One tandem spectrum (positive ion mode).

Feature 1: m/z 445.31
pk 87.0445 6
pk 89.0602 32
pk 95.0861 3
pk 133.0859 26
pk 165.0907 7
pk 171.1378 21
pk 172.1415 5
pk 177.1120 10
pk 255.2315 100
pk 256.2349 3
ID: Fragments with one fitting formula: 89.0602 C4H9O2+, 87.0445 C4H7O2+. Possible markers: 89.0602 (polyethylene glycol unit). Formula: undetermined. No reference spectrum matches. Retention time: 456 s.

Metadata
Sample origin: Homo sapiens
Acquired on: Q Exactive
Method: Q Exactive
Material: feces
Title: AMG SeedGrant
MassIVE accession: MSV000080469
